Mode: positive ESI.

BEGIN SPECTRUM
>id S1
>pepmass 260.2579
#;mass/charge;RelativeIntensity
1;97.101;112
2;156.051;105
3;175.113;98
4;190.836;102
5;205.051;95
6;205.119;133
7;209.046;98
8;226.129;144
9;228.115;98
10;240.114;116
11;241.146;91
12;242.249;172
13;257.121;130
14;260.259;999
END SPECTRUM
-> Best ion formula, uncertain: C15H34NO2+. RT 341 s.

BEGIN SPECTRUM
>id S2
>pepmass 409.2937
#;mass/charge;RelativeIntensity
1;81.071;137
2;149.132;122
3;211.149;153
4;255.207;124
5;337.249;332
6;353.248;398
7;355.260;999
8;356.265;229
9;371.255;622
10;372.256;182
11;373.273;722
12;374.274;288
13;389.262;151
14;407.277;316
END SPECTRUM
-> [M+H]+ of C24H40O5; probably Muricholic acid, CC(CCC(=O)O)C1CCC2C3C(O)C(O)C4CC(O)CCC4(C)C3CCC12C or a near isomer. RT 328 s.

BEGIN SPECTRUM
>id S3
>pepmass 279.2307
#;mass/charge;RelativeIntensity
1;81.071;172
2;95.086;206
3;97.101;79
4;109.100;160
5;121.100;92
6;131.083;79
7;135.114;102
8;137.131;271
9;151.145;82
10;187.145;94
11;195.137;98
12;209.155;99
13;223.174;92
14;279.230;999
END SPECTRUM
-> The ion is C18H31O2+. RT 333 s.

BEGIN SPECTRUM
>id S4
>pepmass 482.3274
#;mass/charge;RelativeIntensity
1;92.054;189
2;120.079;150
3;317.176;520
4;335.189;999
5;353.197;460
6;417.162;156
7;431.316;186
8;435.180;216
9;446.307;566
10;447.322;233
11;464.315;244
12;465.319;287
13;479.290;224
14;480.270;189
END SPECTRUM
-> [M+H]+ of C27H47NO4S; a weak lead is CSCCNC(=O)CCC(C)C1CCC2C3C(O)CC4CC(O)CCC4(C)C3CC(O)C12C or something close to it. Likely class: Steroids and steroid derivatives. This scan alone may not settle the call. RT 347 s.
Possible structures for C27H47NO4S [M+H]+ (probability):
- CSCCNC(=O)CCC(C)C1CCC2C3C(O)CC4CC(O)CCC4(C)C3CC(O)C12C (0.37)
- CSCCNC(=O)CCC(C)C1CCC2C3C(O)C(O)C4CC(O)CCC4(C)C3CCC12C (0.11)
- none of these (0.52)
Peaks:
- 92.054 C3H10NS+
- 120.079 C8H10N+
- 317.176 C16H29O4S+
- 446.307 C27H44NO2S+ loss of 2 H2O
- 464.315 C27H46NO3S+ loss of H2O

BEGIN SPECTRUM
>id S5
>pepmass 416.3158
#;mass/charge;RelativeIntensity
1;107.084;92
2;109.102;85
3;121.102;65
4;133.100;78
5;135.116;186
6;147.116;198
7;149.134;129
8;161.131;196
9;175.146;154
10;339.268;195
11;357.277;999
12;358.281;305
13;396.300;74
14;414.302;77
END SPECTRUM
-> The ion is C26H42NO3+. Likely class: Steroids and steroid derivatives. This scan alone may not settle the call. RT 348 s.
Peaks:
- 107.084 C8H11+
- 109.102 C8H13+
- 121.102 C9H13+
- 133.100 C10H13+
- 135.116 C10H15+
- 147.116 C11H15+
- 161.131 C12H17+
- 175.146 C13H19+
- 339.268 C24H35O+ loss of C2H7NO2
- 357.277 C24H37O2+ loss of C2H5NO

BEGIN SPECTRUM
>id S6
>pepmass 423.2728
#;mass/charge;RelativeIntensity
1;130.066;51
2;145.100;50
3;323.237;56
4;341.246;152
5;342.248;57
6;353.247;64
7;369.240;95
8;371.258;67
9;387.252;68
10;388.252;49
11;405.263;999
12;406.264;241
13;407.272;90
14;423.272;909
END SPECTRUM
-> C24H39O6+; most likely C24H38O6 as [M+H]+. No structure assigned. RT 328 s.
Peaks:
- 145.100 C11H13+
- 323.237 C23H31O+
- 341.246 C23H33O2+ loss of CH6O4
- 369.240 C24H33O3+ loss of 3 H2O
- 387.252 C24H35O4+ loss of 2 H2O
- 405.263 C24H37O5+ loss of H2O
- 423.272 C24H39O6+ precursor

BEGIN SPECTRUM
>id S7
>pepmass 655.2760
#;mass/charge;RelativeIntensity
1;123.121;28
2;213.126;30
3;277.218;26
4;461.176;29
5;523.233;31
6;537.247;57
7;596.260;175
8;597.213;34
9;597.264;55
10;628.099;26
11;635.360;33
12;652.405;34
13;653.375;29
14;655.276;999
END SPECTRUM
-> Best ion formula, uncertain: C33H44NaO12+. This scan alone may not settle the call. RT 329 s.
Peaks:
- 523.233 C30H35O8+
- 655.276 C33H44NaO12+ precursor

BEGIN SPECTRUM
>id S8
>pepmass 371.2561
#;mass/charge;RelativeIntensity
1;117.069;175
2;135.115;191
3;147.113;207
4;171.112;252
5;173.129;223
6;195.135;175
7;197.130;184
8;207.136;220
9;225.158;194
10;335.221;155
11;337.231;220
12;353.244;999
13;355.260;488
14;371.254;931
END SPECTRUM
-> Best ion formula, uncertain: C24H35O3+. RT 326 s.

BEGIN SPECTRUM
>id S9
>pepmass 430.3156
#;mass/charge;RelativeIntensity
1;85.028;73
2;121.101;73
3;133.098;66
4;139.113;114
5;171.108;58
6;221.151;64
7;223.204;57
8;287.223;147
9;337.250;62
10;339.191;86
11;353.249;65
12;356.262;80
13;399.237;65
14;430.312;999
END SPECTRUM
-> The ion is C23H44NO6+. This scan alone may not settle the call. RT 334 s.

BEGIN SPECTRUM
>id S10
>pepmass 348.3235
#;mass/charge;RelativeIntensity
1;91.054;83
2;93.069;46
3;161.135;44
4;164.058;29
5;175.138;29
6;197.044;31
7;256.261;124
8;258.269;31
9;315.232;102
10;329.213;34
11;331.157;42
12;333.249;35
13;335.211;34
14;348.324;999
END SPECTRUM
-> Best ion formula, uncertain: C23H42NO+. This scan alone may not settle the call. RT 346 s.

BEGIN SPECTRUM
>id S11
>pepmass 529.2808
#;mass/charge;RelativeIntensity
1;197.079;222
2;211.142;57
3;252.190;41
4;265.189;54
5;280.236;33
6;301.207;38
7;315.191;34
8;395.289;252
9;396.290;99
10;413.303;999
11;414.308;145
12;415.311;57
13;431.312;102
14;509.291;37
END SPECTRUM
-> The ion is C27H45O8S+. Likely class: Steroids and steroid derivatives. This scan alone may not settle the call. RT 346 s.
Peaks:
- 197.079 C10H13O4+
- 413.303 C24H45O3S+
- 431.312 C27H43O4+ loss of H2O4S

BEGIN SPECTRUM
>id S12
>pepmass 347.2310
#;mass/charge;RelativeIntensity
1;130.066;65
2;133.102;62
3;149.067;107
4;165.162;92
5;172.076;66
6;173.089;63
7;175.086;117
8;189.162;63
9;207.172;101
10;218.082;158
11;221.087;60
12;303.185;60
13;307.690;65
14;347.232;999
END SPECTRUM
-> Best ion formula, uncertain: C20H31N2O3+. This scan alone may not settle the call. RT 342 s.
Peaks:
- 130.066 C9H8N+
- 133.102 C10H13+
- 165.162 C12H21+
- 172.076 C11H10NO+
- 175.086 C10H11N2O+
- 189.162 C14H21+
- 207.172 C14H23O+
- 218.082 C12H12NO3+
- 347.232 C20H31N2O3+ precursor

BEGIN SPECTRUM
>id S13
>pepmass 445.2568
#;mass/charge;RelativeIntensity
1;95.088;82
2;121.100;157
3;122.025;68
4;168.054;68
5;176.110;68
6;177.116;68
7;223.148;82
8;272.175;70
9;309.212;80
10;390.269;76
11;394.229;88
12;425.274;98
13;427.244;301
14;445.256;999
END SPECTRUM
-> Best ion formula, uncertain: C26H37O6+. This scan alone may not settle the call. RT 328 s.

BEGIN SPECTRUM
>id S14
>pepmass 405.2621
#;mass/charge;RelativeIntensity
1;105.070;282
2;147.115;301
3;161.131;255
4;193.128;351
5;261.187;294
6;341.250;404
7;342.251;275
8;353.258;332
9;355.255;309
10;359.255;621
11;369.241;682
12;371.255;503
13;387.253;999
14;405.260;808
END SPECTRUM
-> The ion is C24H37O5+. RT 328 s.

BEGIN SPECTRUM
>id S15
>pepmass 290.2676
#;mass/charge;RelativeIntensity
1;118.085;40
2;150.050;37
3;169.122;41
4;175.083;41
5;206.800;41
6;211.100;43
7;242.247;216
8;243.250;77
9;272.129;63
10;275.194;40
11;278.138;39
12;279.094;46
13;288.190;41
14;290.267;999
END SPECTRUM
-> Best ion formula, uncertain: C16H36NO3+. This scan alone may not settle the call. RT 342 s.

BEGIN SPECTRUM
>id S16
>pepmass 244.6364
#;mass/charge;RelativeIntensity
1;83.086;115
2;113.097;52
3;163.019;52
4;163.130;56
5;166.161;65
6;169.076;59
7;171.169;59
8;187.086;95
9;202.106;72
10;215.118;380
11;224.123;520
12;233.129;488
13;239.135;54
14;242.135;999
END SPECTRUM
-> Not annotated. RT 340 s.

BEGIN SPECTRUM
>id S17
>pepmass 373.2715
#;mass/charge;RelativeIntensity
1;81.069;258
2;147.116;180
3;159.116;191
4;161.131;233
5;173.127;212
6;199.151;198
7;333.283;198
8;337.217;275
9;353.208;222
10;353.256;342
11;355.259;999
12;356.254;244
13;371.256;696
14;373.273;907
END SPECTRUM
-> Best ion formula, uncertain: C24H37O3+. RT 329 s.

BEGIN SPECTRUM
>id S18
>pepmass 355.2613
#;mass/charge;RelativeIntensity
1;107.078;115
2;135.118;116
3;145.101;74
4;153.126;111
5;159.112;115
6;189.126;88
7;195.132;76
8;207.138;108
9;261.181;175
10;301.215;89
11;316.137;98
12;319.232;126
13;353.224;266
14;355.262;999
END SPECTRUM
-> The ion is C24H35O2+. This scan alone may not settle the call. RT 345 s.

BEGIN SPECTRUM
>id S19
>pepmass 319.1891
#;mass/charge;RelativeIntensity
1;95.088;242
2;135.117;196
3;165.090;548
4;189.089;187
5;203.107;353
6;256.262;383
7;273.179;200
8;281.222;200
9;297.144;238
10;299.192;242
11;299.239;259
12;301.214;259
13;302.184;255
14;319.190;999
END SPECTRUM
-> Best ion formula, uncertain: C19H27O4+. Much of the strong signal is not assigned to this ion. RT 334 s.

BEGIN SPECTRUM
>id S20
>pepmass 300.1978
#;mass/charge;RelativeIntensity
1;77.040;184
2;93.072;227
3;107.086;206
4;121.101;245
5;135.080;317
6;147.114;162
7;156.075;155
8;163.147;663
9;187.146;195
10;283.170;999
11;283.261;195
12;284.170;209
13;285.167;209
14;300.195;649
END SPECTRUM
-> Best ion formula, uncertain: C16H30NO2S+. This scan alone may not settle the call. RT 325 s.
Peaks:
- 77.040 C3H9S+
- 107.086 C8H11+
- 121.101 C9H13+
- 135.080 C9H11O+
- 163.147 C12H19+
- 187.146 C14H19+
- 283.170 C16H27O2S+ loss of NH3
- 300.195 C16H30NO2S+ precursor

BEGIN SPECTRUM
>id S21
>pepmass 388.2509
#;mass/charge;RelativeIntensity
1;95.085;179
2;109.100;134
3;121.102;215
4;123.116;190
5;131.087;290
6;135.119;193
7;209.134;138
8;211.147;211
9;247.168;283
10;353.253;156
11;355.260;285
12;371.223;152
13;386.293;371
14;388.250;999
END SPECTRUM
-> Neutral losses: NH3 to 371.223. Low-mass fragments fit 123.116 C9H15+, 121.102 C9H13+, 95.085 C7H11+. RT 345 s.

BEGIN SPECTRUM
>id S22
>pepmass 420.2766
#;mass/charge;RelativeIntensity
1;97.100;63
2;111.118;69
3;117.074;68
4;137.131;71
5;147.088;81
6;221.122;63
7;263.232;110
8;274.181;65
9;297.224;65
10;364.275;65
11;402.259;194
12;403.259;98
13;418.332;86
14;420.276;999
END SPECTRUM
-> The ion is C21H42NO5S+. This scan alone may not settle the call. RT 346 s.

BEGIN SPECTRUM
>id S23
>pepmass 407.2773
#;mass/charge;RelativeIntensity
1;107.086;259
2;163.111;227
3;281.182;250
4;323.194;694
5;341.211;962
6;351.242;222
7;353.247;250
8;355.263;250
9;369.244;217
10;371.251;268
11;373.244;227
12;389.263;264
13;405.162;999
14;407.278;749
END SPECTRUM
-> Best ion formula, uncertain: C24H39O5+. RT 341 s.

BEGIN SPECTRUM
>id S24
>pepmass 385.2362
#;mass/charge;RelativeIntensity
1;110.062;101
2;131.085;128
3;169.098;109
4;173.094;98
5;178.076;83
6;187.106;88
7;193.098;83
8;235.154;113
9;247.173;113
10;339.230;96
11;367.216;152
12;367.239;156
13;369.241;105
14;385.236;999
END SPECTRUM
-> Best ion formula, uncertain: C24H33O4+. This scan alone may not settle the call. RT 327 s.

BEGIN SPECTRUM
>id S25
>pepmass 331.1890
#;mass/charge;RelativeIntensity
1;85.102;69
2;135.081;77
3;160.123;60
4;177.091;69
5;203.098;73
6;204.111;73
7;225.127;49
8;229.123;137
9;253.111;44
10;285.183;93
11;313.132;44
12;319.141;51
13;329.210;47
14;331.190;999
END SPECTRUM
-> The ion is C20H27O4+. RT 326 s.

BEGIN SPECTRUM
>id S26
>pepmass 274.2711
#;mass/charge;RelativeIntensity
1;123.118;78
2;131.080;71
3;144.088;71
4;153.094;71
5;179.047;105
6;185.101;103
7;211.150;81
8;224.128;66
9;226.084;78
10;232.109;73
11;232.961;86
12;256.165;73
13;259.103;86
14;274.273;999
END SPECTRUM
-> Best ion formula, uncertain: C16H36NO2+. This scan alone may not settle the call. RT 341 s.

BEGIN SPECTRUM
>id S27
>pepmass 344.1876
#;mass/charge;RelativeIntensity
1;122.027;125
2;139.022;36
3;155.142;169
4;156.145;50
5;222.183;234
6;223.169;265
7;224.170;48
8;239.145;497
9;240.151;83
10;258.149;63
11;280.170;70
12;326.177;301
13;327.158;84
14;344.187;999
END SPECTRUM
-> C17H30NO4S+; most likely C17H29NO4S as [M+H]+. No structure assigned. RT 324 s.
Peaks:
- 122.027 C3H8NO2S+
- 139.022 C7H7OS+
- 155.142 C10H19O+
- 222.183 C14H24NO+
- 223.169 C14H23O2+
- 239.145 C14H23OS+
- 280.170 C16H26NOS+ loss of CH2O2 + H2O
- 326.177 C17H28NO3S+ loss of H2O
- 327.158 C17H27O4S+ loss of NH3
- 344.187 C17H30NO4S+ precursor

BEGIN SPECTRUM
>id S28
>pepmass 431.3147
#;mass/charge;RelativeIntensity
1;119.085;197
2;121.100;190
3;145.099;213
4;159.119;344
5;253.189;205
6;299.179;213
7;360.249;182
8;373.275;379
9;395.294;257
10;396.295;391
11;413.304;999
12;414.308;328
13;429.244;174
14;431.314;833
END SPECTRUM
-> Best ion formula, uncertain: C27H43O4+. Much of the strong signal is not assigned to this ion. RT 344 s.

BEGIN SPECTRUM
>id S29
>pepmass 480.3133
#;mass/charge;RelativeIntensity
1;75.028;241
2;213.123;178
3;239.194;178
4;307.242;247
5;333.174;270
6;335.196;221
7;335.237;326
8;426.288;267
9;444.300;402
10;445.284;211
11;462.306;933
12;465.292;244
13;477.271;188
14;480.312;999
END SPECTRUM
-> Best ion formula, uncertain: C27H46NO4S+. This scan alone may not settle the call. RT 327 s.

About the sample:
Organism or sample type: Mus musculus
Instrument: maXis
Study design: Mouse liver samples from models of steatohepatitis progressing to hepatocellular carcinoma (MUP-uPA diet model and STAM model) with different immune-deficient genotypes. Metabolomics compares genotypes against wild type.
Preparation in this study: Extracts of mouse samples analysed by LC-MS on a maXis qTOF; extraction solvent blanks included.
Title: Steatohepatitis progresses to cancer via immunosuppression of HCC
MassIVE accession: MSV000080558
